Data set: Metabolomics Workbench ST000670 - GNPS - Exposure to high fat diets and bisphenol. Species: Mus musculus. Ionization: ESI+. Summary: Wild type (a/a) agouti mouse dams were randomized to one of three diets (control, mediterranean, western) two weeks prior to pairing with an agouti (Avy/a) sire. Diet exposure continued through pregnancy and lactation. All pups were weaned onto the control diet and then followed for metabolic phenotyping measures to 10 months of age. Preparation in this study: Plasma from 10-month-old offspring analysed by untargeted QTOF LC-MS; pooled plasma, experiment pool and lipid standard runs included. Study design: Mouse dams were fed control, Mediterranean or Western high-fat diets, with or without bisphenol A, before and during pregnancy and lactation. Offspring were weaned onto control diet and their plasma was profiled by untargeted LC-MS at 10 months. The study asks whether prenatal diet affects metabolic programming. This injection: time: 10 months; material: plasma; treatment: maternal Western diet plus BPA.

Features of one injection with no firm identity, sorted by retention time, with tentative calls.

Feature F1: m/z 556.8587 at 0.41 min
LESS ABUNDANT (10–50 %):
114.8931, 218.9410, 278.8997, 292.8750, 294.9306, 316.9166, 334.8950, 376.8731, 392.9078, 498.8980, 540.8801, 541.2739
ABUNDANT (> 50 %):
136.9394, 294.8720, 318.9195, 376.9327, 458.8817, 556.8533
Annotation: Likely inorganic or metal-containing ion.

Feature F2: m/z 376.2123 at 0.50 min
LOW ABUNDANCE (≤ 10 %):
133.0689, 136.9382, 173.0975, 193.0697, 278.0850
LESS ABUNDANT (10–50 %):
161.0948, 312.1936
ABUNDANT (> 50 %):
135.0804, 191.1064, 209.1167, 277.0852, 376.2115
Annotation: Likely Bisphenol A (2,3-dihydroxypropyl) glycidyl ether, CC(C)(c1ccc(OCC(O)CO)cc1)c1ccc(OCC2CO2)cc1 (C21H26O5, [M+NH4]+). Class: Benzene and substituted derivatives.
Peaks: m/z 135.0804 C9H11O+; m/z 161.0948 C11H13O+; m/z 173.0975 C12H13O+; m/z 191.1064 C12H15O2+ from *C(C)(C)c1ccc(OCC2CO2)cc1; m/z 209.1167 C12H17O3+ from *C(C)(C)c1ccc(OCC(O)CO)cc1; m/z 376.2115 precursor
Structure candidates for C21H26O5 [M+NH4]+, most likely first: Bisphenol A (2,3-dihydroxypropyl) glycidyl ether, CC(C)(c1ccc(OCC(O)CO)cc1)c1ccc(OCC2CO2)cc1 0.84; something else 0.16

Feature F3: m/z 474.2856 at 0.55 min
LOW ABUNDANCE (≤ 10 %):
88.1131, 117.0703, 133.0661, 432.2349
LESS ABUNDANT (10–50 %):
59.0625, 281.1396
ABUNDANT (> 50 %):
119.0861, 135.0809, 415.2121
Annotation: Ranked ion formulas (unconfirmed): C27H40NO6+ (score 0.52, explains 85%). Under C27H40NO6+: assigned ions: 432.2349 C24H34NO6+, 415.2121 C24H31O6+, 281.1396 C15H21O5+, 135.0809 C9H11O+, 133.0661 C9H9O+, 119.0861 C9H11+, 117.0703 C9H9+, 88.1131 C5H14N+. Losses from the precursor: C3H9N to 415.2121.

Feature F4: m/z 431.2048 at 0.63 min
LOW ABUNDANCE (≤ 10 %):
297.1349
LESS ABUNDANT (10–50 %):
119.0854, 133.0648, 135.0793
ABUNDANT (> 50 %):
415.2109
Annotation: Ranked ion formulas (unconfirmed): C22H32NaO7+ (score 0.39, explains 96%). Low-mass fragments fit 119.0854 C9H11+.

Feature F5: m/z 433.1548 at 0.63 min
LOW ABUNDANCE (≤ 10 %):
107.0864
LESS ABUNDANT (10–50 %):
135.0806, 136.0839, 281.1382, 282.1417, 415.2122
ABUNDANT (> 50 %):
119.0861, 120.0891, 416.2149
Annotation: Low-mass fragments fit 119.0861 C9H11+, 107.0864 C8H11+.

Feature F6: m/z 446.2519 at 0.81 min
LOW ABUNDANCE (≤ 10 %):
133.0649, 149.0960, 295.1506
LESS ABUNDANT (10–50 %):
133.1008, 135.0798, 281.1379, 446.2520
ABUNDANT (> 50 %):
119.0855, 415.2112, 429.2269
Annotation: Ranked ion formulas (unconfirmed): C23H37NNaO6+ (score 0.41, explains 96%). Losses from the precursor: NH3 to 429.2269, CH5N to 415.2112. Low-mass fragments fit 119.0855 C9H11+.

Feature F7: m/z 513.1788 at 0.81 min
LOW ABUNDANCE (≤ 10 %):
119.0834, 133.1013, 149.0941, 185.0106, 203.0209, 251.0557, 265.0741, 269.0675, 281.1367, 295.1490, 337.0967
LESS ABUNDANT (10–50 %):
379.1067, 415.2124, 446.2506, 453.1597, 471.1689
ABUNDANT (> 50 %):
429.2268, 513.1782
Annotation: Losses from the precursor: C2H2O to 471.1689, C2H4O2 to 453.1597. Low-mass fragments fit 133.1013 C10H13+.

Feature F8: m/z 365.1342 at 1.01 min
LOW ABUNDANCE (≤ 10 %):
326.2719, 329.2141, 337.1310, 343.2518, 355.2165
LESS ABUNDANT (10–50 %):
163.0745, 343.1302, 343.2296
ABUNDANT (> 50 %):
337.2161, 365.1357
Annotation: Best ion formula, uncertain: C20H22NaO5+. This ion alone may not settle the call.

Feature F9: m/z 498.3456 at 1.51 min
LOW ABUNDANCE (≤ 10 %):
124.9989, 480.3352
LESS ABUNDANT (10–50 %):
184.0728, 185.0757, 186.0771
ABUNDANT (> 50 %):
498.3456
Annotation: Best ion formula, uncertain: C24H51NO7P+. What was isolated is the M+2 isotope of that ion.

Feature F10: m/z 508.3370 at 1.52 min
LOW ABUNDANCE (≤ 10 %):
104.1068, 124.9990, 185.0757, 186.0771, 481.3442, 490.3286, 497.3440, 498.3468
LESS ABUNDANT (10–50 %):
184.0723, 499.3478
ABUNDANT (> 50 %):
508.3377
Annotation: Best ion formula, uncertain: C25H51NO7P+.

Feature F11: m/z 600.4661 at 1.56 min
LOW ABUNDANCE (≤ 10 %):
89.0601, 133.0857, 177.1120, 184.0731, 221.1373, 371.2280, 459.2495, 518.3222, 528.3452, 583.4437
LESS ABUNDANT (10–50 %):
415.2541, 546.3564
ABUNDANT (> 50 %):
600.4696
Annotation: Tentatively Polidocanol, CCCCCCCCCCCCOCCOCCOCCOCCOCCOCCOCCOCCOCCO or a related isomer (C30H62O10, [M+NH4]+). Class: Organooxygen compounds.
Peaks: m/z 89.0601 C4H9O2+; m/z 133.0857 C6H13O3+; m/z 177.1120 C8H17O4+; m/z 221.1373 C10H21O5+; m/z 371.2280 C16H35O9+; m/z 415.2541 C18H39O10+; m/z 583.4437 C30H63O10+ (loss of NH3); m/z 600.4696 precursor
Structure candidates for C30H62O10 [M+NH4]+, most likely first: Polidocanol, CCCCCCCCCCCCOCCOCCOCCOCCOCCOCCOCCOCCOCCO 0.55; CCCCCCCCCCC(C)OCCOCCOCCOCCOCCOCCOCCOCCOCCO (in silico) 0.05; something else 0.40

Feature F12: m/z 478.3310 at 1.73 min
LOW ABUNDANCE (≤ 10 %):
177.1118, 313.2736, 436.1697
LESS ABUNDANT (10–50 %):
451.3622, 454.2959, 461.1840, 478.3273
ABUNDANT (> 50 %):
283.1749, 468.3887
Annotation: Best ion formula, uncertain: C24H49NO6P+. This ion alone may not settle the call. Some main peaks are unassigned, so the spectrum may be mixed.

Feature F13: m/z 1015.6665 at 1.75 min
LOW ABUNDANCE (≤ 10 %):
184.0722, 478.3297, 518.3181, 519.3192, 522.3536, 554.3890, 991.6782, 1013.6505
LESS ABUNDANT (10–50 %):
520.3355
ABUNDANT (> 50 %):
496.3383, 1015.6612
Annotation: Best ion formula, uncertain: C48H100N2NaO14P2+. What was isolated is the M+2 isotope of that ion.

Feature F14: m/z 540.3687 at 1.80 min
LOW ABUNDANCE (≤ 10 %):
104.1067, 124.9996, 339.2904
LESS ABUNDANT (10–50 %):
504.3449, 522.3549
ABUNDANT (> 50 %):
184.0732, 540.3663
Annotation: A weak lead: LPC 18:0;O, C26H54NO8P, [M+H]+. A better scan would help confirm this.
Peaks: m/z 104.1067 C5H14NO+; m/z 124.9996 C2H6O4P+; m/z 184.0732 C5H15NO4P+; m/z 339.2904 C21H39O3+; m/z 504.3449 C26H51NO6P+ (loss of 2 H2O); m/z 522.3549 C26H53NO7P+ (loss of H2O); m/z 540.3663 precursor

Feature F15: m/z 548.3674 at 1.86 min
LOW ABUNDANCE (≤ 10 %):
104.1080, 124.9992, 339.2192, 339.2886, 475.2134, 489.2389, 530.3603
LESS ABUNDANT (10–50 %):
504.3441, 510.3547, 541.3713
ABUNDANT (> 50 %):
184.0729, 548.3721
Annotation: Likely formula C28H54NO7P ([M+H]+, ion C28H55NO7P+). Class: Glycerophospholipids. A better scan would help confirm this.
Peaks: m/z 104.1080 C5H14NO+; m/z 124.9992 C2H6O4P+; m/z 184.0729 C5H15NO4P+; m/z 339.2886 C21H39O3+; m/z 504.3441 C26H51NO6P+ (loss of C2H4O); m/z 510.3547 C25H53NO7P+ (loss of C3H2); m/z 530.3603 C28H53NO6P+ (loss of H2O); m/z 548.3721 precursor

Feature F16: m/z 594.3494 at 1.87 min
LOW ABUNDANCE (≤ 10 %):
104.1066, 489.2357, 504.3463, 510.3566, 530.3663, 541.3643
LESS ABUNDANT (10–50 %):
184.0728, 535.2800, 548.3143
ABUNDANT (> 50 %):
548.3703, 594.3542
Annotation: Composition C30H54NNaO7P+; not identified further. A better scan would help confirm this.

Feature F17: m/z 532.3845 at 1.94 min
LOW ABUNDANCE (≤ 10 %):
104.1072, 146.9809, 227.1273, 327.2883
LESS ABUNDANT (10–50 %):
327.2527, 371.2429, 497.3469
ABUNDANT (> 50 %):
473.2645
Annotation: Best ion formula, uncertain: C28H54NO8+. This spectrum alone may not be enough to confirm it.

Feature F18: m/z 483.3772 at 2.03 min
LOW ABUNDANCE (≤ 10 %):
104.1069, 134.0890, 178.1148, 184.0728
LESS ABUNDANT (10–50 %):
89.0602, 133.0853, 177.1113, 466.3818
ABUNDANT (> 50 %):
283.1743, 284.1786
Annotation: Low-mass fragments fit 104.1069 C5H14NO+, 89.0602 C4H9O2+.

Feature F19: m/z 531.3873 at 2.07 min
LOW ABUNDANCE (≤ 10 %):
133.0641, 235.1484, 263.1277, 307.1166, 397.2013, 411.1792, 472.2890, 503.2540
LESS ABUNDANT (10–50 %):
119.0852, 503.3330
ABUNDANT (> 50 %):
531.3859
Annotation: Likely formula C27H56O8 ([M+Na]+, ion C27H56NaO8+). This ion alone may not settle the call.
Peaks: m/z 119.0852 C9H11+; m/z 133.0641 C9H9O+; m/z 531.3859 precursor

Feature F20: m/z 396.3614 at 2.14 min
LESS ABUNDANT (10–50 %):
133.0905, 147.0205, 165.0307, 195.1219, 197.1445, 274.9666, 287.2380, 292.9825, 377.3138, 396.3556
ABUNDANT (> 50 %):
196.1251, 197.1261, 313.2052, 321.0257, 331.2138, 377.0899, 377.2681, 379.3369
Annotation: Losses from the precursor: NH3 to 379.3369.

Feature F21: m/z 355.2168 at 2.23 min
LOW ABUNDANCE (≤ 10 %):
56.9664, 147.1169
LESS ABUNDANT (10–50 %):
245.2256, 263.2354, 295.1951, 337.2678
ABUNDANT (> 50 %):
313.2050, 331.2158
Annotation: Losses from the precursor: C2H2O to 313.2050, C2H4O2 to 295.1951.

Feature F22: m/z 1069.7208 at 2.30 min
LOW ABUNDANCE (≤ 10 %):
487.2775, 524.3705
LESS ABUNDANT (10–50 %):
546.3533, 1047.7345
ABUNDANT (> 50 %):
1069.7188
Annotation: Best ion formula, uncertain: C52H108N2NaO14P2+.

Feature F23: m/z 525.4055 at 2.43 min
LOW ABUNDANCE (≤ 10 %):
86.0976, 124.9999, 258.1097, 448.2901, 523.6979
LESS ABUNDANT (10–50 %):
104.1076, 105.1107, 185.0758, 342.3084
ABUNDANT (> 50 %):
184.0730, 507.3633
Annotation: Low-mass fragments fit 104.1076 C5H14NO+, 86.0976 C5H12N+. Commonly read as 104.1076 (choline), though other structures fit.

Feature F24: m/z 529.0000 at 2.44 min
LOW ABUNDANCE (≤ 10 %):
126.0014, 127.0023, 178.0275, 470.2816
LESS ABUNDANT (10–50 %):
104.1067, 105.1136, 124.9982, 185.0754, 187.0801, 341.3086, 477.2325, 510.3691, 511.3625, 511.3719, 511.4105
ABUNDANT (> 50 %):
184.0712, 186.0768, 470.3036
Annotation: Low-mass fragments fit 105.1136 C3H13N4+, 104.1067 C5H14NO+.

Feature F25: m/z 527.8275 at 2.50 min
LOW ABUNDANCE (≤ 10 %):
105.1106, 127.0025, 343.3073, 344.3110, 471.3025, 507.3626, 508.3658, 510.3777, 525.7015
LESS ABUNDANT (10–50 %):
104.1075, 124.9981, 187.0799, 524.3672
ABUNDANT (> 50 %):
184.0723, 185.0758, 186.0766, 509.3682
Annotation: Low-mass fragments fit 127.0025 C5H3O4+, 104.1075 C5H14NO+. Commonly read as 104.1075 (choline), though other structures fit.
